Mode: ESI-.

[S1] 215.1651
{"mz": [59.014, 215.165, 154.947], "i": [1.00, 0.56, 0.08], "ann": ["C2H3O2-", "C12H23O3- precursor", ""]}
[M-H]- of C12H24O3; a weak lead is 3-hydroxylauric acid, CCCCCCCCCC(O)CC(=O)O or something close to it. (p = 0.51).
Ranked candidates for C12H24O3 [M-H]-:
  3-hydroxylauric acid, CCCCCCCCCC(O)CC(=O)O 51%
  none of these 49%

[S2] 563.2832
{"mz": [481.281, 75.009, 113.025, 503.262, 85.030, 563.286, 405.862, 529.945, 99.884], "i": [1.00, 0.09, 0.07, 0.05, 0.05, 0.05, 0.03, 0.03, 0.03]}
No confident match or formula.

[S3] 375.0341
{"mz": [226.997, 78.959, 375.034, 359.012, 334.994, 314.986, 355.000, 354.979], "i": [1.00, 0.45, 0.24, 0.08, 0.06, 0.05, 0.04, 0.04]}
Formula candidates: C11H12N4O9P-, score 0.36; C11H20O8PS2-, score 0.22.

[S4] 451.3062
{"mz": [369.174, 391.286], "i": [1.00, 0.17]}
Ion formula C26H43O6-; adduct and structure open. Some main peaks are unassigned, so the spectrum may be mixed.

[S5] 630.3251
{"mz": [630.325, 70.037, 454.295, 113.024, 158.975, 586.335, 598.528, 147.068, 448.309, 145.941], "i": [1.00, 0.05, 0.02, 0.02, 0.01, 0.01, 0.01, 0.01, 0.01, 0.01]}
Best ion formula, uncertain: C32H49NNaO10-. This ion alone may not settle the call.

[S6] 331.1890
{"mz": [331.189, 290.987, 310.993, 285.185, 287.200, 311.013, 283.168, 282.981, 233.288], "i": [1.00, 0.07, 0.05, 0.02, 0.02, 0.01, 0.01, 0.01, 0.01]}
Ion formula C18H28NaO4-; adduct and structure open. This ion alone may not settle the call.

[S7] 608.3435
{"mz": [608.344, 432.312, 113.025, 74.025, 175.025, 117.019, 71.014, 116.972], "i": [1.00, 0.28, 0.05, 0.04, 0.03, 0.01, 0.01, 0.01], "ann": ["C32H50NO10- precursor", "C26H42NO4-", "C5H5O3-", "C2H4NO2-", "C6H7O6-", "C4H5O4-", "", ""]}
Likely formula C32H51NO10 ([M-H]-, ion C32H50NO10-). (p = 0.86).
Ranked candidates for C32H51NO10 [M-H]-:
  CC(CCC(=O)NCC(=O)O)C1CCC2C3CCC4CC(OC5OC(C(=O)O)C(O)C(O)C5O)CCC4(C)C3CCC12C 13%
  none of these 87%

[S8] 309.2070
{"mz": [309.207, 291.197, 247.207, 273.186, 265.217], "i": [1.00, 0.26, 0.16, 0.02, 0.02], "ann": ["C18H29O4- precursor", "C18H27O3- loss of H2O", "C17H27O- loss of CH2O3", "C18H25O2- loss of 2 H2O", "C17H29O2- loss of CO2"]}
A weak lead: FA 18:3;O2, C18H30O4, [M-H]-. (p = 0.50).

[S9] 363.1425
{"mz": [116.973, 281.140, 249.113, 205.124, 322.994, 302.987, 177.128, 363.141, 198.932, 342.999], "i": [1.00, 0.61, 0.51, 0.46, 0.21, 0.17, 0.14, 0.11, 0.11, 0.11], "ann": ["", "C15H21O5- loss of C2HF3", "C14H17O4-", "C13H17O2-", "", "", "C12H17O-", "C17H22F3O5- precursor", "", ""]}
Ion formula C17H22F3O5-; adduct and structure open. This ion alone may not settle the call. (p = 0.96).

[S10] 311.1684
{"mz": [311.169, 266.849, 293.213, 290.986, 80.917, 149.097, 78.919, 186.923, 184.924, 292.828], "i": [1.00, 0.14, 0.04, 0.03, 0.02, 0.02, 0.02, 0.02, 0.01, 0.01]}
Best ion formula, uncertain: C17H27O3S-. The call may need more than this one scan.

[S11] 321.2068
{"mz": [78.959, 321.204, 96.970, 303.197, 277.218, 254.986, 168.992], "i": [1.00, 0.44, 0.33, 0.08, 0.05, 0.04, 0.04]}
Best ion formula, uncertain: C19H29O4-. Some main peaks are unassigned, so the spectrum may be mixed.

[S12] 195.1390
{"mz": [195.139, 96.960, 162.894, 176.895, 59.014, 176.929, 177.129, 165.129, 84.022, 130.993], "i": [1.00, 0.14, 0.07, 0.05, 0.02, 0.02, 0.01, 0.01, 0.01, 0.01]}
Ion formula C12H19O2-; adduct and structure open. Possibly formed in the source.

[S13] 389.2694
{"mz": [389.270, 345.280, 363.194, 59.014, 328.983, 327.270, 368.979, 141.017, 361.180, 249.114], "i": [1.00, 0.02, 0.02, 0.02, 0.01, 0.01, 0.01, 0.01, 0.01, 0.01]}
Likely formula C24H38O4 ([M-H]-, ion C24H37O4-).

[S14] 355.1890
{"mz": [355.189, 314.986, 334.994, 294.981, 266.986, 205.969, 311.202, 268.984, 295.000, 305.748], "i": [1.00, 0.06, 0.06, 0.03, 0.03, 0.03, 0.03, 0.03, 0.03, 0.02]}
Ion formula C20H28NaO4-; adduct and structure open. This ion alone may not settle the call.

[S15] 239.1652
{"mz": [59.014, 239.165, 223.028, 181.054, 157.123, 96.960, 221.067], "i": [1.00, 0.45, 0.12, 0.10, 0.05, 0.03, 0.03], "ann": ["C2H3O2-", "C14H23O3- precursor", "", "", "C9H17O2- loss of C5H6O", "", ""]}
A weak lead: FA 14:2;O, C14H24O3, [M-H]-. (p = 0.62).

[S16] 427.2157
{"mz": [427.216, 96.960, 181.054], "i": [1.00, 0.01, 0.01], "ann": ["C22H35O6S- precursor", "HO4S-", "C6H13O4S-"]}
Likely formula C22H36O6S ([M-H]-, ion C22H35O6S-). (p = 0.83).

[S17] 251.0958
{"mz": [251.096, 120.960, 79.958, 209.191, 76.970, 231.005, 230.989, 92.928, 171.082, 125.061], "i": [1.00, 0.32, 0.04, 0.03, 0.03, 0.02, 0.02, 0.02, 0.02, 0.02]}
Formula candidates: C10H19O5S-, score 0.66. The first would be C10H20O5S as [M-H]-. Under C10H19O5S-: main product ions: 125.061 C7H9O2-, 120.960 C2HO4S-, 76.970 CHO2S-.

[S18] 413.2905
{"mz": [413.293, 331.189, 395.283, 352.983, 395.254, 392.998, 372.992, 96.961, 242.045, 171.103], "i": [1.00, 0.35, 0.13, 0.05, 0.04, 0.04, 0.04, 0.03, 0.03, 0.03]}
Best ion formula, uncertain: C23H41O6-.

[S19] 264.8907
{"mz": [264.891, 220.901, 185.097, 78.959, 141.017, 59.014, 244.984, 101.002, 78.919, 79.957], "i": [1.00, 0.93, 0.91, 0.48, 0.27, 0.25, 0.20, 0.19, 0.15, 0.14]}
Best ion formula, uncertain: C7H3BrClO4-.

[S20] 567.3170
{"mz": [567.317, 63.036, 75.009, 505.317, 113.025, 391.286, 85.030, 549.306, 71.014], "i": [1.00, 0.04, 0.03, 0.02, 0.02, 0.01, 0.01, 0.01, 0.01], "ann": ["C30H47O10- precursor", "", "C2H3O3-", "C29H45O7- loss of CH2O3", "C5H5O3-", "C24H39O4-", "C4H5O2-", "C30H45O9- loss of H2O", "C3H3O2-"]}
Ion formula C30H47O10-; adduct and structure open. Class: Steroids and steroid derivatives. (p = 0.99).

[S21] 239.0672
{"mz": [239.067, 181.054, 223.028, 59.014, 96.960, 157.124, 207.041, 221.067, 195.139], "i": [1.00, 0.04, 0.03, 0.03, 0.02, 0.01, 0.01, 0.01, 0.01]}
Likely formula C10H12N2O5 ([M-H]-, ion C10H11N2O5-).

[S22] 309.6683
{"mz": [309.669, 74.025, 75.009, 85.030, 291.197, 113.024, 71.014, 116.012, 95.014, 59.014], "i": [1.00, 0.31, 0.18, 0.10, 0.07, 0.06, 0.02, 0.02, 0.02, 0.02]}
Not annotated.

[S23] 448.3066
{"mz": [448.307, 74.025, 386.306], "i": [1.00, 0.10, 0.01], "ann": ["C26H42NO5- precursor", "C2H4NO2-", "C25H40NO2- loss of CH2O3"]}
Likely Glycoursodeoxycholic acid, CC(CCC(=O)NCC(=O)O)C1CCC2C3C(O)CC4CC(O)CCC4(C)C3CCC12C or a close isomer (C26H43NO5, [M-H]-). (p = 0.84).
Ranked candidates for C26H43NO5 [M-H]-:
  glycodeoxycholic acid, CC(CCC(=O)NCC(=O)O)C1CCC2C3CCC4CC(O)CCC4(C)C3CC(O)C12C 30%
  Glycoursodeoxycholic acid, CC(CCC(=O)NCC(=O)O)C1CCC2C3C(O)CC4CC(O)CCC4(C)C3CCC12C 17%
  Glycohyodeoxycholic acid, CC(CCC(=O)NCC(=O)O)C1CCC2C3CC(O)C4CC(O)CCC4(C)C3CCC12C 15%
  none of these 38%

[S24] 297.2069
{"mz": [297.207, 279.197, 235.207, 193.160, 276.991, 253.217, 256.984, 57.035, 237.150, 59.014], "i": [1.00, 0.27, 0.16, 0.06, 0.04, 0.03, 0.03, 0.01, 0.01, 0.01], "ann": ["C17H29O4- precursor", "C17H27O3- loss of H2O", "C16H27O- loss of CH2O3", "C13H21O-", "", "C16H29O2- loss of CO2", "", "C3H5O-", "C14H21O3- loss of C3H8O", ""]}
Likely formula C17H30O4 ([M-H]-, ion C17H29O4-). Class: Fatty Acyls. (p = 0.97).

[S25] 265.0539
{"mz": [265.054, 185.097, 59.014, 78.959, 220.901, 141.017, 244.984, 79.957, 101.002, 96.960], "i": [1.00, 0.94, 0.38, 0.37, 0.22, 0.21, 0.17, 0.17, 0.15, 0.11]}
Neutral losses: SO3 to 185.097.

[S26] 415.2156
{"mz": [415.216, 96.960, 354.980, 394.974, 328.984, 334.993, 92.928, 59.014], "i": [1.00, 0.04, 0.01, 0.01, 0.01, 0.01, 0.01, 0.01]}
Formula candidates: C21H35O6S-, score 0.19.

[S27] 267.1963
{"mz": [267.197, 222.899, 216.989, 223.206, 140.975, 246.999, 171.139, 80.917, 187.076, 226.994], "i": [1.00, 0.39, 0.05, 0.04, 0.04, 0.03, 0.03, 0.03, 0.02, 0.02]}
Likely formula C16H28O3 ([M-H]-, ion C16H27O3-).

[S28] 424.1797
{"mz": [424.180, 344.223, 79.957, 74.025, 329.200, 375.942, 68.058, 250.766, 125.032, 279.181], "i": [1.00, 0.34, 0.14, 0.09, 0.09, 0.04, 0.04, 0.04, 0.04, 0.04], "ann": ["C21H30NO6S- precursor", "C21H30NO3- loss of SO3", "", "C2H4NO2-", "C20H27NO3-•", "", "", "", "", ""]}
Best ion formula, uncertain: C21H30NO6S-. (p = 0.52).

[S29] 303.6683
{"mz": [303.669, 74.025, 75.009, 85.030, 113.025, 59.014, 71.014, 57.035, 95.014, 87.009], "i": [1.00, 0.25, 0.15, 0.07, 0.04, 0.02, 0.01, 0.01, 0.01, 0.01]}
Unknown.

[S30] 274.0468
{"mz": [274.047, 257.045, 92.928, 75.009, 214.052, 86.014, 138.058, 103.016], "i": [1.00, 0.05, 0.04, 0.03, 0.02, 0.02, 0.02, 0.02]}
Likely formula C12H9N3O5 ([M-H]-, ion C12H8N3O5-).

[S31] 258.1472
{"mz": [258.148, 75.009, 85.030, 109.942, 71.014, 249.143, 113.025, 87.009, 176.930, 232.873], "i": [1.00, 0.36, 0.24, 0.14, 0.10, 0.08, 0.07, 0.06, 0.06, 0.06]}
Unknown.

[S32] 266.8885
{"mz": [266.889, 222.899, 80.917, 140.975, 248.878, 209.086, 216.990, 247.000, 223.207], "i": [1.00, 0.78, 0.08, 0.06, 0.05, 0.04, 0.04, 0.03, 0.02], "ann": ["C7H5BrClO2S- precursor", "C6H5BrClS- loss of CO2", "", "", "C7H3BrClOS- loss of H2O", "", "", "", ""]}
Likely formula C7H6BrClO2S ([M-H]-, ion C7H5BrClO2S-). (p = 0.82).
Ranked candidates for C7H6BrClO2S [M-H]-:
  3-(4-bromo-5-chlorothiophen-2-yl)propanoic acid, O=C(O)CCc1cc(Br)c(Cl)s1 14%
  2-(4-bromo-5-chlorothiophen-2-yl)propanoic acid, CC(C(=O)O)c1cc(Br)c(Cl)s1 5%
  none of these 81%

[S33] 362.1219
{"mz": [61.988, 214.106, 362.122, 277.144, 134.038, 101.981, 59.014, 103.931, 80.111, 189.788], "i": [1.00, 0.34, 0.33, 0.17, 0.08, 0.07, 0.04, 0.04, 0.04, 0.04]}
No annotation.

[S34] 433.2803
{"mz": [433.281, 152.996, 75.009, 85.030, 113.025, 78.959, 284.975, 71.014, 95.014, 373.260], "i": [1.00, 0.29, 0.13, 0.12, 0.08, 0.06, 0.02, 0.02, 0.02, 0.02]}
Likely formula C22H42O8 ([M-H]-, ion C22H41O8-).
